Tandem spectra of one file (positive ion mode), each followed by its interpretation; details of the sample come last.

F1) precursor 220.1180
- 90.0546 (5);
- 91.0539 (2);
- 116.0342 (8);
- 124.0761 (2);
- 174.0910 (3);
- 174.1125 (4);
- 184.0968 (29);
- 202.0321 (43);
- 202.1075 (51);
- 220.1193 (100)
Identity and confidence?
[M+H]+ of C9H17NO5; best candidate, uncertain: pantothenic acid, CC(C)(CO)C(O)C(=O)NCCC(=O)O. tR 166 s.
Ranked candidates for C9H17NO5 [M+H]+: pantothenic acid, CC(C)(CO)C(O)C(=O)NCCC(=O)O, p=0.52 | none of these, p=0.48
Peaks: 90.0546 C3H8NO2+ | 91.0539 C7H7+ | 116.0342 C4H6NO3+ | 124.0761 C7H10NO+ (loss of C2H8O4) | 174.1125 C8H16NO3+ (loss of CH2O2) | 184.0968 C9H14NO3+ (loss of 2 H2O) | 202.1075 C9H16NO4+ (loss of H2O) | 220.1193 precursor

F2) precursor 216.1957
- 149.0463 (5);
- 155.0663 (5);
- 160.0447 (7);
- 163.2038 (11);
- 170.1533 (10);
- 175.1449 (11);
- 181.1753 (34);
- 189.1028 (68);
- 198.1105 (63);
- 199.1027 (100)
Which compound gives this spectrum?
Ion formula probably C12H26NO2+. Much of the strong signal is not assigned to this ion. tR 338 s.

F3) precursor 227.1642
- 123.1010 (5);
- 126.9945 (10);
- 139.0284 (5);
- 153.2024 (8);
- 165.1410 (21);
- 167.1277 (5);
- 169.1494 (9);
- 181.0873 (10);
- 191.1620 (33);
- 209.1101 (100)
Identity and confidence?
Composition C13H23O3+; not identified further. This scan alone may not settle the call. Much of the strong signal is not assigned to this ion. tR 596 s.

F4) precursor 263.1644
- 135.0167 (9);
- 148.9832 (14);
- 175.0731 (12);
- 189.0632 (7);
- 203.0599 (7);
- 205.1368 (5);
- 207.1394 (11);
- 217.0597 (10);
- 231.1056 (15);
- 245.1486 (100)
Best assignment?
Composition C16H23O3+; not identified further. This scan alone may not settle the call. Much of the strong signal is not assigned to this ion. tR 635 s.

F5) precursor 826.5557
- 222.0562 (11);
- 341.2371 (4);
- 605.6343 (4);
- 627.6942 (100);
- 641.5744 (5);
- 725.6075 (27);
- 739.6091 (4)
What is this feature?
Composition C43H82NNaO10P+; not identified further. This ion alone may not settle the call. Much of the strong signal is not assigned to this ion. tR 716 s.

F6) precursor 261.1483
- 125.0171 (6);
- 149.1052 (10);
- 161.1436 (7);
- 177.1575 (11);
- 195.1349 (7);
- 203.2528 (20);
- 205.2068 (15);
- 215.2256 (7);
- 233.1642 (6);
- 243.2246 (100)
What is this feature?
Composition C16H21O3+; not identified further. This scan alone may not settle the call. Much of the strong signal is not assigned to this ion. tR 752 s.

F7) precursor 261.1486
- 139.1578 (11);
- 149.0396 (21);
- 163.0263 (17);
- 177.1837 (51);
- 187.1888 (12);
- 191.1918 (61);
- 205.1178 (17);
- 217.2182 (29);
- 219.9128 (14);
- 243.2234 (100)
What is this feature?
Composition C16H21O3+; not identified further. This scan alone may not settle the call. Much of the strong signal is not assigned to this ion. tR 816 s.

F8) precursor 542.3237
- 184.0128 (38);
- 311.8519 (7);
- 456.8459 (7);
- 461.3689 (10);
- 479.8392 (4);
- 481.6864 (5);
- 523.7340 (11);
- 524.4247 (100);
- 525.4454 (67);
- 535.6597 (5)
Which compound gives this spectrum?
Composition C28H49NO7P+; not identified further. This scan alone may not settle the call. Much of the strong signal is not assigned to this ion. tR 833 s.

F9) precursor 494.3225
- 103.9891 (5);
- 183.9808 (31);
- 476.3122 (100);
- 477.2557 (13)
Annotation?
Ion formula probably C24H49NO7P+. tR 966 s.
Peaks: 476.3122 C24H47NO6P+ (loss of H2O)

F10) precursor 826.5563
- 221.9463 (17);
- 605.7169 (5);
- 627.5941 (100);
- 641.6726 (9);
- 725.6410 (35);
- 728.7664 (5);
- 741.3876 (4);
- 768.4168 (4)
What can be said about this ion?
Likely the lipid PS 37:1 (C43H82NO10P, [M+Na]+). This ion alone may not settle the call. tR 1074 s.

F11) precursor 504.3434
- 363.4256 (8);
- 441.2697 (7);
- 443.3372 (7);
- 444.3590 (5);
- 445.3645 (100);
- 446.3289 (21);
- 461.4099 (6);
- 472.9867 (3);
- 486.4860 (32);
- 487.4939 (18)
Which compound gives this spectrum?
Ion formula probably C26H51NO6P+. This scan alone may not settle the call. tR 1209 s.

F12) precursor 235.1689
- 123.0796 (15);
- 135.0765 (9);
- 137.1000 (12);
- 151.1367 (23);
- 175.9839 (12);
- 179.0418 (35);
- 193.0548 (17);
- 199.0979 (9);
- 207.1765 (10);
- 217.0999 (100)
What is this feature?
Ion formula probably C15H23O2+. Much of the strong signal is not assigned to this ion. tR 1286 s.

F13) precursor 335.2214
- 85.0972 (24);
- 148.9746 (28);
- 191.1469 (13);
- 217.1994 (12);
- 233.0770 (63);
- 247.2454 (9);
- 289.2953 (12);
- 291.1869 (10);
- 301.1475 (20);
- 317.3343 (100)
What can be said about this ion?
Ion formula probably C20H31O4+. Much of the strong signal is not assigned to this ion. tR 1353 s.

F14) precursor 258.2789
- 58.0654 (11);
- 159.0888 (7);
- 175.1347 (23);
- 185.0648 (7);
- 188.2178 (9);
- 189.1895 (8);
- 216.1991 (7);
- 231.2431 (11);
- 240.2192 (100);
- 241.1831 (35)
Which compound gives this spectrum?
Ion formula probably C16H36NO+. Much of the strong signal is not assigned to this ion. tR 1389 s.

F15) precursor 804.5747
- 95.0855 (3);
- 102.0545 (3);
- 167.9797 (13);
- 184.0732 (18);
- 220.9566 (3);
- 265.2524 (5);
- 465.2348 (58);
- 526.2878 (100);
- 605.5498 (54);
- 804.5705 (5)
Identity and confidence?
C43H83NO10P+; most likely C43H82NO10P as [M+H]+. No structure assigned. tR 1450 s.
Ranked candidates for C43H82NO10P [M+H]+: PT(18:0/18:1(9Z)), CCCCCCCCC=CCCCCCCCC(=O)OC(COC(=O)CCCCCCCCCCCCCCCCC)COP(=O)(O)OC(C)C(N)C(=O)O, p=0.15 | CCCCCCCCC=CCCCCCCCC(=O)OC(COC(=O)CCCCCCCCCCCCCCCCC)COP(=O)(O)OCC(NC)C(=O)O, p=0.03 | none of these, p=0.82
Peaks: 184.0732 C5H15NO4P+ | 265.2524 C18H33O+ | 605.5498 C39H73O4+ | 804.5705 precursor

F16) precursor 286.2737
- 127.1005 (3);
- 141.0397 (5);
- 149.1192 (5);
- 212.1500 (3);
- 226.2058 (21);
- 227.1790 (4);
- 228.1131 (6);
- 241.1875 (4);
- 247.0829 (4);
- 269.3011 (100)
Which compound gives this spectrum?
Ion formula probably C17H36NO2+. Much of the strong signal is not assigned to this ion. tR 1528 s.

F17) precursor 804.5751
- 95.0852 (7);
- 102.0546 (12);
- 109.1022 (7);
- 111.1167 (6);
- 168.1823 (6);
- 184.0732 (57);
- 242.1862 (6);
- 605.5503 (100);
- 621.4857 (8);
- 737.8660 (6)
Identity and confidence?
C43H83NO10P+; most likely C43H82NO10P as [M+H]+. No structure assigned. tR 1815 s.
Ranked candidates for C43H82NO10P [M+H]+: CCCCCCCCC=CCCCCCCCC(=O)OC(COC(=O)CCCCCCCCCCCCCCCCC)COP(=O)(O)OCCNCC(=O)O, p=0.30 | PT(18:0/18:1(9Z)), CCCCCCCCC=CCCCCCCCC(=O)OC(COC(=O)CCCCCCCCCCCCCCCCC)COP(=O)(O)OC(C)C(N)C(=O)O, p=0.11 | CCCCCCCCC=CCCCCCCCC(=O)OC(COC(=O)CCCCCCCCCCCCCCCCC)COP(=O)(O)OCC(NC)C(=O)O, p=0.06 | none of these, p=0.53
Peaks: 95.0852 C7H11+ | 102.0546 C4H8NO2+ | 111.1167 C8H15+ | 184.0732 C5H15NO4P+ | 605.5503 C39H73O4+

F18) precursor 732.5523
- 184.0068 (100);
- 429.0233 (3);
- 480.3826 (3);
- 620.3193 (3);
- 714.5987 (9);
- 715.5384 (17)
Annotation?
Ion formula probably C40H79NO8P+. tR 1866 s.

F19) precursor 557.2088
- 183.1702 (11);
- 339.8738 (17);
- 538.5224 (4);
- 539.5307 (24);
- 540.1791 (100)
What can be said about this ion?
Formula candidates: C35H29N2O5+, score 0.13. tR 1891 s.

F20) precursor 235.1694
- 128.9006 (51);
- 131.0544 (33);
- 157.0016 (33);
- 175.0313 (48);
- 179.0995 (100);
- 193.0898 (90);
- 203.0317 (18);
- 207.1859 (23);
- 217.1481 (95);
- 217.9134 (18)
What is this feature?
Ion formula probably C15H23O2+. This scan alone may not settle the call. Much of the strong signal is not assigned to this ion. tR 1927 s.

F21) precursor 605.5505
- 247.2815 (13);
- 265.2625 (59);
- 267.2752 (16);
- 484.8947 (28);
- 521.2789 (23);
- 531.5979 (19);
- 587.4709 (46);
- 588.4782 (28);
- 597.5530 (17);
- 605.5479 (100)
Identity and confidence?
Composition C39H73O4+; not identified further. This scan alone may not settle the call. Much of the strong signal is not assigned to this ion. tR 1928 s.

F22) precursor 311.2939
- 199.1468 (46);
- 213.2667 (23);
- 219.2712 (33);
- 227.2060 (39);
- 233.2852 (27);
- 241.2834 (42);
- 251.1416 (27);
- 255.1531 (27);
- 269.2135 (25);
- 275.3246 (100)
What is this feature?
Ion formula probably C20H39O2+. Much of the strong signal is not assigned to this ion. tR 2140 s.

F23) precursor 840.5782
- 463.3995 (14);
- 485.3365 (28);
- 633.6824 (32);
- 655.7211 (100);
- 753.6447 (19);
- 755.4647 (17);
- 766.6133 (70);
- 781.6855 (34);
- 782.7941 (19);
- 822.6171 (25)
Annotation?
Ion formula probably C46H83NO10P+. This scan alone may not settle the call. Much of the strong signal is not assigned to this ion. tR 2632 s.

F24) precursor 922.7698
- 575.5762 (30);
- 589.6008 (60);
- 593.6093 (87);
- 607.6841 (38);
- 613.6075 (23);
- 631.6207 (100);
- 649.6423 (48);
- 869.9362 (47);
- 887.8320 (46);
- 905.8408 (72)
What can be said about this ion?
Composition C55H104NO9+; not identified further. This scan alone may not settle the call. tR 3690 s.

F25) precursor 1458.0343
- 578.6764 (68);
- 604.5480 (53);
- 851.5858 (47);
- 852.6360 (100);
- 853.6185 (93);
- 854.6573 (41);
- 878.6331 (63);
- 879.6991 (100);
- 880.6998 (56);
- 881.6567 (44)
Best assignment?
Ion formula probably C81H151O17P2+. This ion alone may not settle the call. Much of the strong signal is not assigned to this ion. tR 4041 s.

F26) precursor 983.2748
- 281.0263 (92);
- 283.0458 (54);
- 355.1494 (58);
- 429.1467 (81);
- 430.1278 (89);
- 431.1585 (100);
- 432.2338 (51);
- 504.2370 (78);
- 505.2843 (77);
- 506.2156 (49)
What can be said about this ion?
Likely siloxane background ion. This scan alone may not settle the call. tR 4046 s.

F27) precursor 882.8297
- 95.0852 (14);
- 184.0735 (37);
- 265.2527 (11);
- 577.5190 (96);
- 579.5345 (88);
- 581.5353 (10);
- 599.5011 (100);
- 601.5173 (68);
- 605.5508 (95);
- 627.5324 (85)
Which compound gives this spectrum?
By mass alone: 95.0852 C7H11+. tR 4319 s.

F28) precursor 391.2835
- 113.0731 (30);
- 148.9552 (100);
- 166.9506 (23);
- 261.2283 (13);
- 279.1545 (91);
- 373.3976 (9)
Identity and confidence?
Ion formula probably C24H39O4+. Much of the strong signal is not assigned to this ion. tR 4336 s.

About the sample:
Source: Homo sapiens
Acquired on: LTQ Orbitrap Velos
Study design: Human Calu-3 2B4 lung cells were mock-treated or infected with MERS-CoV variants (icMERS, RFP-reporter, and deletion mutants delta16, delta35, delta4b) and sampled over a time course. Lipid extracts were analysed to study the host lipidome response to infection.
Treatment: MERS-CoV delta4b mutant infection
Material: Calu-3 2B4 cells
Method: lipidomics, positive mode
Time: 0 hours
Title: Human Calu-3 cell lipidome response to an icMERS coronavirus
